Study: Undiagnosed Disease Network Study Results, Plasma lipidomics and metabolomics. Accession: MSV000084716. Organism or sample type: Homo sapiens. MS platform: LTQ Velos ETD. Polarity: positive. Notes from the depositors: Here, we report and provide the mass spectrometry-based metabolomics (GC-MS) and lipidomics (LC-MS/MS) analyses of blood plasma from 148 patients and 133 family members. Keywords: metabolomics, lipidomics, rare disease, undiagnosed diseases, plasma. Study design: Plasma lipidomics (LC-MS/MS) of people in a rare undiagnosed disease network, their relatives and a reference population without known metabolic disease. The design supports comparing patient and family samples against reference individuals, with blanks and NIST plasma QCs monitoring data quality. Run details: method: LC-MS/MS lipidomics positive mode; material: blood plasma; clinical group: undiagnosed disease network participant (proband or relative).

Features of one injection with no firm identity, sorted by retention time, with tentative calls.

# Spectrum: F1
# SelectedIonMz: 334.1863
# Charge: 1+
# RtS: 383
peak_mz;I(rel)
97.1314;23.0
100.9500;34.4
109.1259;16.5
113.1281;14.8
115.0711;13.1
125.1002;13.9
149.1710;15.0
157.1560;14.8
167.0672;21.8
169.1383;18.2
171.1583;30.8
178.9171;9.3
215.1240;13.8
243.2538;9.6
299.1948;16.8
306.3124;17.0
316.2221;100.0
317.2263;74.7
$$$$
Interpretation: Ion formula C15H28NO7+; adduct and structure open. A better scan would help confirm this.

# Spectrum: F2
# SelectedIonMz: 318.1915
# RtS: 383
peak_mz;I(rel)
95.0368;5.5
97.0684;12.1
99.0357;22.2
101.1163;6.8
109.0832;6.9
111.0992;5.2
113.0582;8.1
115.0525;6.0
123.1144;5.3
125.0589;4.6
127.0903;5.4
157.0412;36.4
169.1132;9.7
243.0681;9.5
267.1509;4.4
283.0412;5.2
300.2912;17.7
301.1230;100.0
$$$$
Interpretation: Ion formula C15H28NO6+; adduct and structure open. A better scan would help confirm this.

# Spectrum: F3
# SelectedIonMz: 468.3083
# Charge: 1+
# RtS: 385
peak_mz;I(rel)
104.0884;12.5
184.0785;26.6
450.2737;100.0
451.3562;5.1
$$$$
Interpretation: Ion formula C22H47NO7P+; adduct and structure open. Class: Glycerophospholipids. A better scan would help confirm this. Estimated probability 0.90.

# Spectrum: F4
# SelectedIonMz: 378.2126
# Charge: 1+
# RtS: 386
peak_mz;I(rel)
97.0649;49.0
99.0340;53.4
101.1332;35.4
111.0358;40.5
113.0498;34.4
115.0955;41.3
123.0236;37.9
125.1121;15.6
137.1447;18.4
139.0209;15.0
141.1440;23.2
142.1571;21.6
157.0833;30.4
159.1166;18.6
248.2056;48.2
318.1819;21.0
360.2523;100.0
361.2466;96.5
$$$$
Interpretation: By mass alone: 159.1166 C12H15+, 101.1332 C7H17+, 97.0649 C6H9O+. No formula scored well. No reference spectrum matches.

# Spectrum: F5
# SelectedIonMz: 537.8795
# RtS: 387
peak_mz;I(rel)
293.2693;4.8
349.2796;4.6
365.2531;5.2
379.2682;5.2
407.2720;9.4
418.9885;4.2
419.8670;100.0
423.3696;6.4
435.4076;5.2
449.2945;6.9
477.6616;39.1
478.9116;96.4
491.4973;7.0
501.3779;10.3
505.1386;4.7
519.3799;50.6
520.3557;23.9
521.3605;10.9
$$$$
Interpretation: Likely inorganic or metal-containing ion. A better scan would help confirm this. Estimated probability 0.78.

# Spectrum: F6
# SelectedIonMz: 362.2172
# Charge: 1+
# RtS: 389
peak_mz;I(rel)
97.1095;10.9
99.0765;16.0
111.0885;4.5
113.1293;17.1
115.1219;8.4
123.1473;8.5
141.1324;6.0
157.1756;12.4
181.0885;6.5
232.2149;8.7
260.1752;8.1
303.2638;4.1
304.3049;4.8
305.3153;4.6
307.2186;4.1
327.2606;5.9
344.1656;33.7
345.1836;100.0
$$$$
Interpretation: Ion formula C17H32NO7+; adduct and structure open. A better scan would help confirm this.

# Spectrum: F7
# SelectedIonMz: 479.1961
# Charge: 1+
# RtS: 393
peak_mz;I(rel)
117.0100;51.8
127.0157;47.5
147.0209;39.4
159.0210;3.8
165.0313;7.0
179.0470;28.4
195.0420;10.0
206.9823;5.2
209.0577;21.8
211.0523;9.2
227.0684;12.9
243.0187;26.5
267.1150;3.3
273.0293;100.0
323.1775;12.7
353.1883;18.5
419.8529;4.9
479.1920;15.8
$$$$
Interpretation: Fragment formulas: 273.0293 C7H15O7P2+, 147.0209 C5H8O3P+, 127.0157 C2H8O4P+. C21H37O8P2+; most likely C21H36O8P2 as [M+H]+. No structure assigned. Estimated probability 0.81.
Ranked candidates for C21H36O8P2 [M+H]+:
- COP(=O)(OC)OCC1(CO)COP(Oc2ccc(C(C)(C)C)cc2C(C)(C)C)OC1 (in silico), p=13%
- something else, p=87%

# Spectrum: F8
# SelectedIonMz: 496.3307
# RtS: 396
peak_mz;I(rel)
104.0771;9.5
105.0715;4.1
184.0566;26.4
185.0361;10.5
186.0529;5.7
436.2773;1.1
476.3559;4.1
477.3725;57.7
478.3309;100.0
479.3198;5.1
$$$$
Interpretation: Ion formula probably C24H49NO7P+. The selected precursor is its M+2 isotope peak.

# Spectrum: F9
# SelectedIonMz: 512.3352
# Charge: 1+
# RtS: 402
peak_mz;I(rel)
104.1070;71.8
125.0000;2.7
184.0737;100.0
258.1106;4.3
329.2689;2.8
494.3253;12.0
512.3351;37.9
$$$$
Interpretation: Precursor loses H2O to 494.3253. Assigned ions: 494.3253 C24H49NO7P+, 258.1106 C8H21NO6P+, 184.0737 C5H15NO4P+, 104.1070 C5H14NO+. A weak lead: LPC 16:0;O, C24H50NO8P, [M+H]+. Estimated probability 0.97.

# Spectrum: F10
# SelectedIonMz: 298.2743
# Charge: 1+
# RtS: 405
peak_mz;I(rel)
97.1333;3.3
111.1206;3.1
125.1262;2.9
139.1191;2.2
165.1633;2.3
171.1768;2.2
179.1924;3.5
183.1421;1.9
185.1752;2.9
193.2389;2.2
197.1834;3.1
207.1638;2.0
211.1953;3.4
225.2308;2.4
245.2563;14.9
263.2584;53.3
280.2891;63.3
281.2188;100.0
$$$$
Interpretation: Ion formula probably C18H36NO2+. Much of the strong signal is not assigned to this ion.

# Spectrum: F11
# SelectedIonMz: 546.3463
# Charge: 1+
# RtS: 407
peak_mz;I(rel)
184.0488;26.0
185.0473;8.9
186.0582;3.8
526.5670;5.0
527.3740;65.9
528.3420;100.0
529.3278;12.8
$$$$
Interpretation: Ion formula probably C28H51NO7P+. The selected precursor is its M+2 isotope peak.

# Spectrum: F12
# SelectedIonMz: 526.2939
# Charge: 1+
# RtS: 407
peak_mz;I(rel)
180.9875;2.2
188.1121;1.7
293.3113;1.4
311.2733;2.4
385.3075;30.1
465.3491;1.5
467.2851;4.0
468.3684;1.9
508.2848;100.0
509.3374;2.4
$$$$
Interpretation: Precursor loses H2O to 508.2848. [M+H]+ of C30H35N7O2; a weak lead is Almonertinib, C=CC(=O)Nc1cc(Nc2nccc(-c3cn(C4CC4)c4ccccc34)n2)c(OC)cc1N(C)CCN(C)C or something close to it. A better scan would help confirm this. Estimated probability 0.66.
Ranked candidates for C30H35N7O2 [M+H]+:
- Almonertinib, C=CC(=O)Nc1cc(Nc2nccc(-c3cn(C4CC4)c4ccccc34)n2)c(OC)cc1N(C)CCN(C)C, p=18%
- something else, p=82%

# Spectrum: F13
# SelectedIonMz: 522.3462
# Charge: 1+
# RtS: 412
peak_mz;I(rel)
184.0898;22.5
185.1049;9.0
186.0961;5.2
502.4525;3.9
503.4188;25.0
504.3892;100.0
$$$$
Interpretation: Ion formula probably C26H51NO7P+. The selected precursor is its M+2 isotope peak.

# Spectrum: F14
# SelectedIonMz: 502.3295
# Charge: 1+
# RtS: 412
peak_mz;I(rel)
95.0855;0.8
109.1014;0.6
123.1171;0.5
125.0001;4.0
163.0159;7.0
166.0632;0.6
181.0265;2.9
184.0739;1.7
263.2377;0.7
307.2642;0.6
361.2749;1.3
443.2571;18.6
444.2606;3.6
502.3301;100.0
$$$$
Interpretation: Precursor loses C3H9N to 443.2571. Main product ions: 443.2571 C23H40O6P+, 163.0159 C5H8O4P+, 125.0001 C2H6O4P+. Ion formula probably C26H49NO6P+. Estimated probability 0.88.

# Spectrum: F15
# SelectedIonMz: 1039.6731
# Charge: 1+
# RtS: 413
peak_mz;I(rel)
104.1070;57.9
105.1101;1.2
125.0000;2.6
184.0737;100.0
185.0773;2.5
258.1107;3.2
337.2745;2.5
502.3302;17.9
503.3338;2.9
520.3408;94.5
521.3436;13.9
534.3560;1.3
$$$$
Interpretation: Fragments: 184.0737 C5H15NO4P+, 104.1070 C5H14NO+. Ion formula probably C52H101N2O14P2+. Class: Glycerophospholipids. Estimated probability 0.84.

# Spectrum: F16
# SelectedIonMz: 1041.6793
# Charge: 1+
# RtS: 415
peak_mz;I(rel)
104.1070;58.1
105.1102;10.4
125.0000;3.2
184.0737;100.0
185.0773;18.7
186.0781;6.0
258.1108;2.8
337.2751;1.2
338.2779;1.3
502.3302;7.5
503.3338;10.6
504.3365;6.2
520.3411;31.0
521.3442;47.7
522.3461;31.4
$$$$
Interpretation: Ion formula probably C52H101N2O14P2+. The selected precursor is its M+2 isotope peak. Estimated probability 0.80.

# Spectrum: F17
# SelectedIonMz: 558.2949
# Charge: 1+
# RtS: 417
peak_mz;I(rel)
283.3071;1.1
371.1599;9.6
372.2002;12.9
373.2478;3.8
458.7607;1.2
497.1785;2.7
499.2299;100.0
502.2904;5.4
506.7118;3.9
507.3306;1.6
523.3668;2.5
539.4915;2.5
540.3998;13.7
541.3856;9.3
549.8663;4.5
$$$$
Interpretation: Ion formula C26H50KNO7P+; adduct and structure open. Another ion of the same compound would help confirm this. Much of the strong signal is not assigned to this ion.

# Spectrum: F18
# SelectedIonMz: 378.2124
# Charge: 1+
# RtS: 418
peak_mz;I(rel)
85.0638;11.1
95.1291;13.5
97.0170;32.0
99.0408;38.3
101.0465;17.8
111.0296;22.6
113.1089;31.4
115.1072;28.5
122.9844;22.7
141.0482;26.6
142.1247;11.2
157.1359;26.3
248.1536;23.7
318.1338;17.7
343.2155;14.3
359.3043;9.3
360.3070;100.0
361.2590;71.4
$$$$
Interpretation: Ion formula probably C17H32NO8+. A better scan would help confirm this. Much of the strong signal is not assigned to this ion.

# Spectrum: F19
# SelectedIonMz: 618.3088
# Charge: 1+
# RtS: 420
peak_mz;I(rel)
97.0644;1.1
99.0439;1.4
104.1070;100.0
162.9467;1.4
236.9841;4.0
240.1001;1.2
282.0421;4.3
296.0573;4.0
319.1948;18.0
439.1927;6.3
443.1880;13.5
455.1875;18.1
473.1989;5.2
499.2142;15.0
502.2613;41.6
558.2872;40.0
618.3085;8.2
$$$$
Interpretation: Precursor loses C2H4O2 to 558.2872. By mass alone: 104.1070 C5H14NO+. Commonly read as 104.1070 (choline), though other structures fit. Formula candidates: C33H48NO8S+ (score 0.49, explains 98%). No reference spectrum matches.

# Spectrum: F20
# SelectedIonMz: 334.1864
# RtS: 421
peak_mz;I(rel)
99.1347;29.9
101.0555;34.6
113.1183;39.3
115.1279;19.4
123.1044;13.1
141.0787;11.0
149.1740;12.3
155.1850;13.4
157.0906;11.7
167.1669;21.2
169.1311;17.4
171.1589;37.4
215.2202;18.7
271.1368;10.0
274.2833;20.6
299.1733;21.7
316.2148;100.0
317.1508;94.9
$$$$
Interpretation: Ion formula C15H28NO7+; adduct and structure open. A better scan would help confirm this.

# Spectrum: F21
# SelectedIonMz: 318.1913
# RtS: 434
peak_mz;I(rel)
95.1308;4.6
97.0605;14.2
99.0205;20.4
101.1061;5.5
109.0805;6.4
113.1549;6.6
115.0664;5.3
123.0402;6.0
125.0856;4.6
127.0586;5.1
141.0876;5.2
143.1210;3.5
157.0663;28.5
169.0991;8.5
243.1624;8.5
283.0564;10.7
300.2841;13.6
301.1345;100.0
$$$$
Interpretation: Ion formula C15H28NO6+; adduct and structure open. A better scan would help confirm this. Much of the strong signal is not assigned to this ion.

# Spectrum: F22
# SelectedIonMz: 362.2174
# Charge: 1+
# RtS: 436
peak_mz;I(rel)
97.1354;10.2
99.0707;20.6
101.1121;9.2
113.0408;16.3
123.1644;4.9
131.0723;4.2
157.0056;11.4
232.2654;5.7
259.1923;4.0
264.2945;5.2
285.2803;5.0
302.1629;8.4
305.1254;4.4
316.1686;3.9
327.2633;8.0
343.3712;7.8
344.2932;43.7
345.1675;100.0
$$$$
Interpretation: Ion formula C17H32NO7+; adduct and structure open. A better scan would help confirm this.

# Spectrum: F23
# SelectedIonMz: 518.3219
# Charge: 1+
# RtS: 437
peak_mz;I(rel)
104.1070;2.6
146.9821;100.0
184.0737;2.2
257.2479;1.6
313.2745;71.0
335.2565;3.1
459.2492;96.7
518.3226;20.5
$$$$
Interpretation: Precursor loses C3H9N to 459.2492. Assigned ions: 459.2492 C21H41NaO7P+, 313.2745 C19H37O3+, 146.9821 C2H5NaO4P+. A weak lead: LPC 16:0, C24H50NO7P, [M+Na]+. Estimated probability 0.64.

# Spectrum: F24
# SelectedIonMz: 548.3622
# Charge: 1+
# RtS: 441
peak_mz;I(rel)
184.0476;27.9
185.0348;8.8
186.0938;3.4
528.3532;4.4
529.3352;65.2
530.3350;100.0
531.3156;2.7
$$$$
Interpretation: Ion formula C28H53NO7P+; adduct and structure open. Class: Glycerophospholipids. The selected precursor is its M+2 isotope peak. Estimated probability 0.91.

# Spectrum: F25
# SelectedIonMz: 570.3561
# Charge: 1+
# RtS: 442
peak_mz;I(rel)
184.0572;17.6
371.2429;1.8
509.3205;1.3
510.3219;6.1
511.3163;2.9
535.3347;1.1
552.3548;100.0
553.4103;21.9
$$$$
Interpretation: Ion formula C30H53NO7P+; adduct and structure open. A better scan would help confirm this. Much of the strong signal is not assigned to this ion.
